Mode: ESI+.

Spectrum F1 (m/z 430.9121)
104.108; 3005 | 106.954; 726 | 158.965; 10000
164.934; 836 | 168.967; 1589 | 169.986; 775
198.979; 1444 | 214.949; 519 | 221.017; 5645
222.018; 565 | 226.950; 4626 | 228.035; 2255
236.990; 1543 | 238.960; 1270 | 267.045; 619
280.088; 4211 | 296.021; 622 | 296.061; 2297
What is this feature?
Reads as inorganic or metal-containing ion. A better scan would help confirm this. RT = 15 s

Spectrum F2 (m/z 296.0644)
104.108; 10000 "C5H14NO+ choline" | 104.991; 679 | 105.075; 353
105.113; 423 | 155.008; 372 | 156.963; 363
164.934; 591 "CH3KO5P+" | 168.960; 1935 | 169.990; 484
184.066; 349 | 203.051; 1819 | 221.009; 693
228.028; 493 | 229.067; 516 | 231.001; 479
236.985; 1562 | 238.946; 465 | 238.977; 367
Which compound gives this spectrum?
Likely Glycero-3-phosphocholine, C[N+](C)(C)CCOP(=O)([O-])OCC(O)CO (C8H20NO6P, [M+K]+). A better scan would help confirm this. RT = 16 s.
Candidates for C8H20NO6P [M+K]+, with the chance of each: Glycero-3-phosphocholine, C[N+](C)(C)CCOP(=O)([O-])OCC(O)CO, p=80%; not listed, p=20%

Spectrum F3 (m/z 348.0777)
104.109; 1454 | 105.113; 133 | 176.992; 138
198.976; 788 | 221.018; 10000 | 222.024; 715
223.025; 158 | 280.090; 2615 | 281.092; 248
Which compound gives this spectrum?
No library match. No formula scored well. RT = 16 s

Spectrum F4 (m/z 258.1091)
98.987; 2534 | 104.086; 630 | 104.110; 6089
106.072; 563 | 114.061; 496 | 125.002; 5298
126.013; 533 | 127.005; 578 | 137.049; 593
140.073; 541 | 184.073; 10000 "C5H15NO4P+ (loss of C3H6O2)" | 185.074; 815
Best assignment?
Composition C8H21NO6P+; not identified further. A better scan would help confirm this. RT = 47 s

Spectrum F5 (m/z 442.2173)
114.065; 692 | 152.084; 732 | 171.041; 740 "C4H12O5P+"
184.073; 10000 "C5H15NO4P+" | 185.074; 1053 | 193.984; 651 "C4H5NO6P+"
230.083; 771 | 233.075; 667 | 239.092; 1190 "C12H15O5+"
241.089; 651 | 262.112; 812 | 265.160; 788
273.159; 675 "C14H26O3P+" | 309.189; 948 | 315.132; 659
327.191; 2476 "C14H32O6P+" | 328.132; 627 "C15H23NO5P+" | 407.159; 804
What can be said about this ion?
C18H37NO9P+; most likely C18H36NO9P as [M+H]+. No structure assigned. A better scan would help confirm this. RT = 200 s.
Candidates for C18H36NO9P [M+H]+, with the chance of each: CC(=O)OC(COCCCCCCCC(=O)O)COP(=O)([O-])OCC[N+](C)(C)C, p=26%; not listed, p=74%

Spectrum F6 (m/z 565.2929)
147.999; 333 | 167.146; 448 | 184.075; 434
228.135; 422 "C13H19NNaO+" | 394.271; 741 | 395.273; 405
412.287; 1537 | 413.280; 399 | 422.241; 316
422.273; 494 | 439.302; 948 | 440.123; 316
440.277; 10000 | 441.190; 379 | 441.282; 3708
442.294; 687 | 547.268; 373 | 565.293; 5513 "C27H46N2NaO7S+ (precursor)"
Identity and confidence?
Best ion formula, uncertain: C27H46N2NaO7S+. RT = 207 s

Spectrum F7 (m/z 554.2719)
126.023; 750 | 147.966; 1142 "CH3NNaO4S+" | 148.006; 10000 "C4H6NO3S+"
149.008; 1118 | 184.076; 1025 | 335.232; 984
375.232; 960 | 393.247; 2026 | 394.248; 790
411.247; 3254 | 429.258; 2642 "C24H38NaO5+" | 430.254; 1136
482.226; 1077 | 483.238; 908 | 500.243; 1914
518.254; 2441 | 519.257; 1235 | 536.271; 1183
What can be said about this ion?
C26H45NNaO8S+; most likely C26H45NO8S as [M+Na]+. No structure assigned. Class: Steroids and steroid derivatives. RT = 211 s.
Candidates for C26H45NO8S [M+Na]+, with the chance of each: CC(CCC(=O)NCCS(=O)(=O)O)C1CCC2C3C(O)C(O)C4CC(O)CCC4(C)C3CC(O)C12C (in silico), p=8%; CC(CCC(=O)NCCS(=O)(=O)O)C1CCC2C3C(O)CC4C(O)C(O)CCC4(C)C3CC(O)C12C, p=4%; not listed, p=88%

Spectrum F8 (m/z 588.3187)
126.024; 6323 | 157.100; 2844 "C12H13+" | 199.147; 2485 "C15H19+"
209.128; 2817 | 236.059; 4597 "C8H14NO5S+" | 249.163; 3601 "C19H21+"
267.172; 4021 "C19H23O+" | 293.223; 2661 "C22H29+" | 317.223; 4858 "C24H29+"
335.233; 4854 | 391.261; 5610 "C27H35O2+" | 409.272; 3040 "C27H37O3+"
498.271; 5142 | 499.262; 2903 | 516.279; 10000 "C29H42NO5S+ (loss of H8O4)"
517.284; 3914 | 534.290; 4399 "C29H44NO6S+ (loss of 3 H2O)" | 535.297; 2542
Identity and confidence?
C29H50NO9S+; most likely C29H49NO9S as [M+H]+. No structure assigned. Class: Steroids and steroid derivatives. RT = 228 s

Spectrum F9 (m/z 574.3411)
126.022; 6846 "C2H8NO3S+" | 159.116; 2776 "C12H15+" | 171.114; 3337
185.136; 4053 "C11H21S+" | 197.133; 2795 "C15H17+" | 199.153; 3687 "C12H23S+"
239.181; 3323 | 250.113; 5508 | 251.179; 3596 "C19H23+"
253.187; 3101 | 365.280; 5254 "C26H37O+" | 377.284; 6782
378.290; 3157 | 490.300; 9097 "C28H44NO4S+ (loss of CH8O4)" | 491.293; 3066
502.299; 10000 "C29H44NO4S+ (loss of H8O4)" | 503.301; 4497 | 520.310; 4011 "C29H46NO5S+ (loss of 3 H2O)"
Which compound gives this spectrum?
Likely CC(CCC(O)C(C)C(=O)NCCS(=O)(=O)O)C1CCC2C3C(O)CC4CC(O)CCC4(C)C3CC(O)C12C or a close isomer (C29H51NO8S, [M+H]+). Class: Steroids and steroid derivatives. A better scan would help confirm this. RT = 230 s.
Candidates for C29H51NO8S [M+H]+, with the chance of each: CC(CCC(O)C(C)C(=O)NCCS(=O)(=O)O)C1CCC2C3C(O)CC4CC(O)CCC4(C)C3CC(O)C12C, p=24%; not listed, p=76%

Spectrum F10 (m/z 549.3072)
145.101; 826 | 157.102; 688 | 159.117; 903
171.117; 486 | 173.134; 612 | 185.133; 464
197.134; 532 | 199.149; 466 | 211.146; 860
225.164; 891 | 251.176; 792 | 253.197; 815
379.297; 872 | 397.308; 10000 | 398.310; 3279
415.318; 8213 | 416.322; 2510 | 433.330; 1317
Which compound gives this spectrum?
Best ion formula, uncertain: C27H49O9S+. A better scan would help confirm this. Much of the strong signal is not assigned to this ion. RT = 239 s

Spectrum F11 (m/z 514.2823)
126.023; 3054 "C2H8NO3S+" | 185.135; 1548 "C11H21S+" | 197.133; 1548 "C15H17+"
199.148; 2367 "C15H19+" | 209.132; 2341 "C16H17+" | 211.151; 1439 "C13H23S+"
225.163; 2378 "C17H21+" | 227.143; 4680 "C16H19O+" | 235.147; 1655 "C18H19+"
243.137; 1460 "C16H19O2+" | 253.160; 2749 | 307.244; 1670
317.226; 4377 "C24H29+" | 335.234; 10000 "C24H31O+" | 336.239; 3269
353.248; 5391 | 460.253; 3501 "C26H38NO4S+ (loss of 3 H2O)" | 478.261; 2212 "C26H40NO5S+ (loss of 2 H2O)"
Identity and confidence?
Tentatively 7-oxo-taurodeoxycholate, CC(CCC(=O)NCCS(=O)(=O)O)C1CCC2C3C(=O)CC4CC(O)CCC4(C)C3CC(O)C12C (C26H43NO7S, [M+H]+). RT = 241 s.
Candidates for C26H43NO7S [M+H]+, with the chance of each: 7-oxo-taurodeoxycholate, CC(CCC(=O)NCCS(=O)(=O)O)C1CCC2C3C(=O)CC4CC(O)CCC4(C)C3CC(O)C12C, p=52%; not listed, p=48%

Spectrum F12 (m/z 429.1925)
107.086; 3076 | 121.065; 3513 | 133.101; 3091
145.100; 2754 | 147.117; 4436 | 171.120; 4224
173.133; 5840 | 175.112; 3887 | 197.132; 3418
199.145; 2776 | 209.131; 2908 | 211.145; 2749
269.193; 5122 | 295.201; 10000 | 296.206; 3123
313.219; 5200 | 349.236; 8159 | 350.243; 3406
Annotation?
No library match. No formula scored well. Losses from the precursor: SO3 to 349.236. Low-mass fragments fit 173.133 C13H17+, 147.117 C11H15+, 133.101 C10H13+, 107.086 C8H11+. RT = 243 s

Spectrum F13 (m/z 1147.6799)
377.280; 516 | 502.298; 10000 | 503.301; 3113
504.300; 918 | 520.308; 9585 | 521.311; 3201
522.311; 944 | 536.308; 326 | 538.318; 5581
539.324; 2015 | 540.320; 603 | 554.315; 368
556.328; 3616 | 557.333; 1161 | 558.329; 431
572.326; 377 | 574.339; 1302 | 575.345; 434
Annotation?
Best ion formula, uncertain: C58H103N2O16S2+. A better scan would help confirm this. Much of the strong signal is not assigned to this ion. RT = 247 s

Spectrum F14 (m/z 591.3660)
126.025; 1859 | 148.003; 1794 | 159.118; 1648 "C9H19S+"
223.147; 1583 | 225.166; 1591 "C14H25S+" | 250.106; 1913 "C13H16NO4+"
251.177; 2827 | 253.195; 1426 "C19H25+" | 377.281; 5376
378.284; 1295 | 395.287; 1356 | 502.299; 10000 "C29H44NO4S+ (loss of H11NO4)"
503.301; 4824 | 518.292; 2286 | 520.308; 4653 "C29H46NO5S+ (loss of H9NO3)"
521.316; 1440 "C26H49O8S+ (loss of C3H6N2)" | 574.284; 1453 | 576.295; 1986
Identity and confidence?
Tentatively CC(CCC(O)C(C)C(=O)NCCS(=O)(=O)O)C1CCC2C3C(O)CC4CC(O)CCC4(C)C3CC(O)C12C or a related isomer (C29H51NO8S, [M+NH4]+). RT = 248 s.
Candidates for C29H51NO8S [M+NH4]+, with the chance of each: CC(CCC(O)C(C)C(=O)NCCS(=O)(=O)O)C1CCC2C3C(O)CC4CC(O)CCC4(C)C3CC(O)C12C, p=22%; not listed, p=78%

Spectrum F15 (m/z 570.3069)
126.022; 9033 "C2H8NO3S+" | 159.121; 4431 "C9H19S+" | 250.111; 7837 "C10H20NO4S+"
251.178; 5039 "C19H23+" | 265.160; 6553 | 267.175; 5439
269.185; 5854 | 363.264; 5132 | 379.261; 5508 "C26H35O2+"
381.276; 8096 "C26H37O2+" | 391.262; 5464 | 393.280; 10000
409.274; 6011 | 500.277; 5288 | 502.300; 6235
518.293; 6772 | 534.284; 5298 "C29H44NO6S+ (loss of 2 H2O)" | 536.298; 4453
Identity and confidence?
Best ion formula, uncertain: C29H48NO8S+. A better scan would help confirm this. RT = 252 s

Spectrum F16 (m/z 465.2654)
143.088; 2729 "C8H15S+" | 145.102; 3799 "C11H13+" | 147.119; 2142 "C8H19S+"
159.116; 2803 "C12H15+" | 171.117; 3357 "C13H15+" | 173.135; 2153 "C10H21S+"
197.134; 2520 "C12H21S+" | 199.144; 2212 | 201.162; 2332 "C15H21+"
211.148; 2585 "C16H19+" | 239.180; 2489 | 241.197; 2512
251.179; 7603 "C19H23+" | 252.185; 3330 | 253.193; 3020 "C19H25+"
349.285; 10000 | 350.292; 3147 | 367.295; 2478
Best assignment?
Best ion formula, uncertain: C26H41O5S+. A better scan would help confirm this. RT = 253 s

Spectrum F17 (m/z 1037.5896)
337.250; 1548 "C24H33O+" | 349.289; 2444 | 367.297; 6357 "C26H39O+"
368.303; 1506 | 385.307; 6162 "C26H41O2+" | 386.313; 1749
403.318; 3447 "C26H43O3+" | 447.254; 3018 | 462.264; 10000
463.267; 3547 | 464.268; 1384 | 465.265; 5952
466.265; 1740 | 480.274; 4958 | 481.276; 1445
483.275; 4932 | 498.286; 3108 | 516.297; 1660
Identity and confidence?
Composition C52H93O16S2+; not identified further. A better scan would help confirm this. RT = 253 s.
Candidates for C26H46O8S [2M+H]+, with the chance of each: CC(CCC(CCO)OS(=O)(=O)O)C1CCC2C3C(O)CC4CC(O)CCC4(C)C3CC(O)C12C, p=30%; CC(CCC(O)CCOS(=O)(=O)O)C1CCC2C3C(O)CC4CC(O)CCC4(C)C3CC(O)C12C (in silico), p=3%; not listed, p=67%

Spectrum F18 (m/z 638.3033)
126.022; 1245 "C2H8NO3S+" | 145.103; 993 "C8H17S+" | 159.117; 839 "C12H15+"
199.149; 632 "C15H19+" | 213.165; 986 "C16H21+" | 227.174; 903 "C12H23N2O2+"
241.196; 892 | 250.111; 1047 "C10H20NO4S+" | 253.193; 1205
255.209; 668 "C19H27+" | 281.224; 498 | 361.288; 518
379.299; 4568 | 380.298; 659 | 504.313; 10000
505.311; 3281 "C36H41O2+" | 506.310; 934 | 522.331; 1111 "C36H44NO2+"
Which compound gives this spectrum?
Likely Fiboflapon, CCOc1ccc(-c2ccc(Cn3c(CC(C)(C)C(=O)O)c(SC(C)(C)C)c4cc(OCc5ccc(C)cn5)ccc43)cc2)cn1 or a close isomer (C38H43N3O4S, [M+H]+). A better scan would help confirm this. RT = 255 s.
Candidates for C38H43N3O4S [M+H]+, with the chance of each: Fiboflapon, CCOc1ccc(-c2ccc(Cn3c(CC(C)(C)C(=O)O)c(SC(C)(C)C)c4cc(OCc5ccc(C)cn5)ccc43)cc2)cn1, p=40%; not listed, p=60%

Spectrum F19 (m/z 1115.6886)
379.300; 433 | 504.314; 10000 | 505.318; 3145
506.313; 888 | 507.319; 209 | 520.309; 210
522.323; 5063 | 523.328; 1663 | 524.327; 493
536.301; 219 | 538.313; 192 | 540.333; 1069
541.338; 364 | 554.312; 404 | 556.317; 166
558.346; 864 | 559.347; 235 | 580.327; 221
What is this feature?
Composition C58H103N2O14S2+; not identified further. RT = 259 s

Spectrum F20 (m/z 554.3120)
126.024; 3301 | 145.101; 1893 "C11H13+" | 173.095; 2350 "C12H13O+"
250.111; 3193 "C10H20NO4S+" | 253.195; 1897 "C19H25+" | 267.173; 2979 "C19H23O+"
365.281; 3828 "C26H37O+" | 375.265; 1873 "C27H35O+" | 377.285; 1827
379.297; 1821 "C27H39O+" | 393.278; 10000 "C27H37O2+" | 394.281; 2720
395.289; 2189 | 411.287; 2065 "C27H39O3+" | 502.292; 2275
504.312; 4216 | 518.297; 3459 "C29H44NO5S+ (loss of 2 H2O)" | 520.305; 1802
Which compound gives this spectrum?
Best ion formula, uncertain: C29H48NO7S+. RT = 260 s

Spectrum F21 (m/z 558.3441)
126.023; 5884 "C2H8NO3S+" | 145.102; 4580 "C11H13+" | 159.118; 3228 "C12H15+"
185.134; 2766 | 199.148; 2844 "C15H19+" | 213.166; 3164 "C13H25S+"
227.179; 2639 "C17H23+" | 241.195; 3489 "C18H25+" | 250.110; 4109 "C10H20NO4S+"
253.196; 4810 | 377.285; 2869 | 379.297; 5874 "C27H39O+"
394.280; 2223 | 475.337; 5464 "C29H47O5+ (loss of H5NO2S)" | 476.344; 3867 "C25H50NO5S+ (loss of C4H2O2)"
502.297; 3391 | 504.312; 10000 "C29H46NO4S+ (loss of 3 H2O)" | 505.317; 3535
Identity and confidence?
Tentatively CC(CCCC(C)C1CCC2C3C(O)CC4CC(O)CCC4(C)C3CC(O)C12C)C(=O)NCCS(=O)(=O)O or a related isomer (C29H51NO7S, [M+H]+). Class: Steroids and steroid derivatives. RT = 261 s.
Candidates for C29H51NO7S [M+H]+, with the chance of each: CC(CCCC(C)C1CCC2C3C(O)CC4CC(O)CCC4(C)C3CC(O)C12C)C(=O)NCCS(=O)(=O)O, p=39%; not listed, p=61%

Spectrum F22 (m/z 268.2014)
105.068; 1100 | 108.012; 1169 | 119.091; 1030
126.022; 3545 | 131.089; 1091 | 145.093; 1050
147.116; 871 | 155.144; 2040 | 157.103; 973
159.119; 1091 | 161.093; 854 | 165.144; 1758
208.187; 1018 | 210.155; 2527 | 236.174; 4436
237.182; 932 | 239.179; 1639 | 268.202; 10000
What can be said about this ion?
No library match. No formula scored well. Losses from the precursor: CH4O to 236.174. Low-mass fragments fit 155.144 C10H19O+. RT = 264 s

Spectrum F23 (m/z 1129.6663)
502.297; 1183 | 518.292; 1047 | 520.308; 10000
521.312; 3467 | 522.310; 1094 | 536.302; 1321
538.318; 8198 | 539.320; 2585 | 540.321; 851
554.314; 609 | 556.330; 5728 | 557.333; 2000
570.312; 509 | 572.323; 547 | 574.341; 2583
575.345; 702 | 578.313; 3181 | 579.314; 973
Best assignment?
Best ion formula, uncertain: C58H101N2O15S2+. Another ion of the same compound would help confirm this. Much of the strong signal is not assigned to this ion. RT = 265 s

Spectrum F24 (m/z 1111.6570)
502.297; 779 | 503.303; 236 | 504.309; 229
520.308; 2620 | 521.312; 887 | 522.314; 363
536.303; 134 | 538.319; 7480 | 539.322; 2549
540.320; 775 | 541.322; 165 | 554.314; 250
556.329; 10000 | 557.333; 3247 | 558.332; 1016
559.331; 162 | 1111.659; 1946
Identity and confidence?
Composition C58H99N2O14S2+; not identified further. Another ion of the same compound would help confirm this. Much of the strong signal is not assigned to this ion. RT = 266 s

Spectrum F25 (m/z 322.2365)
123.067; 243 | 131.091; 165 | 136.079; 584
137.084; 318 | 149.083; 168 | 158.105; 212
175.156; 209 | 179.126; 525 | 180.136; 229
192.122; 373 | 262.217; 1074 "C17H28NO+ (loss of C2H4O2)" | 265.174; 187
290.111; 243 | 290.209; 4231 "C18H28NO2+ (loss of CH4O)" | 291.219; 790
292.221; 159 | 304.239; 168 | 322.236; 10000 "C19H32NO3+ (precursor)"
Annotation?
C19H32NO3+; most likely C19H31NO3 as [M+H]+. No structure assigned. A better scan would help confirm this. RT = 279 s

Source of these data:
Source given for the study: animalia
MS platform: maXis
Preparation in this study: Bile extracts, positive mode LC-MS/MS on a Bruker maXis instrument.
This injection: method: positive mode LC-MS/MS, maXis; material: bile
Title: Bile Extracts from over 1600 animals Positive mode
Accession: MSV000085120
